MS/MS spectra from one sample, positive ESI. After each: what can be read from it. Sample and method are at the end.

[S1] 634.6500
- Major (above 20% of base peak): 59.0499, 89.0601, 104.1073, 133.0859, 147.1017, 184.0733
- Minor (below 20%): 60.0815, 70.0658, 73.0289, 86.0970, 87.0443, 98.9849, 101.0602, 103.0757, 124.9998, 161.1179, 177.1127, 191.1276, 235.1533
Fragments with one fitting formula: 104.1073 C5H14NO+, 89.0601 C4H9O2+, 87.0443 C4H7O2+, 86.0970 C5H12N+, 59.0499 C3H7O+. Commonly read as 104.1073 (choline), 89.0601 (polyethylene glycol unit), though other structures fit. Observed at 272 s.

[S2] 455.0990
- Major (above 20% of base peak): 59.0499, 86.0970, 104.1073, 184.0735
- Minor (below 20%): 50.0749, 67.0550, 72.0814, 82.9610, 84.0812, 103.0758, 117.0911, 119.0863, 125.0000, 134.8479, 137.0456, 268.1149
Fragments with one fitting formula: 119.0863 C9H11+, 104.1073 C5H14NO+, 86.0970 C5H12N+, 84.0812 C5H10N+, 72.0814 C4H10N+, 67.0550 C5H7+, 59.0499 C3H7O+. Commonly read as 104.1073 (choline), though other structures fit. Observed at 272 s.

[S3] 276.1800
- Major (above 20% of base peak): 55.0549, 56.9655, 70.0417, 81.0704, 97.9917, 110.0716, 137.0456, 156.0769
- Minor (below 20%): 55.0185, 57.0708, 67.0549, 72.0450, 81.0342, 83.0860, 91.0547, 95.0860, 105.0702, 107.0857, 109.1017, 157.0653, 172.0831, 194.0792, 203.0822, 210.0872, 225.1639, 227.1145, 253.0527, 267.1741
Tentative composition C13H26NO5+. The call may need more than this one scan. Estimated probability 0.60. Observed at 272 s.
Peak assignments: 137.0456 C4H9O5+; 109.1017 C8H13+; 107.0857 C8H11+; 105.0702 C8H9+; 95.0860 C7H11+; 91.0547 C7H7+; 83.0860 C6H11+; 81.0704 C6H9+; 81.0342 C5H5O+; 67.0549 C5H7+; 57.0708 C4H9+; 55.0549 C4H7+; 55.0185 C3H3O+

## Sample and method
Species: Papio
Acquired on: Q Exactive
Preparation in this study: Baboon blood extracts; polar-C18 column, 12.5 min run, positive mode PRM on Q Exactive Plus.
Method: polar-C18, positive PRM, Q Exactive Plus
Material: blood
Title: Massive UTEP BB Pos PRM 04192019
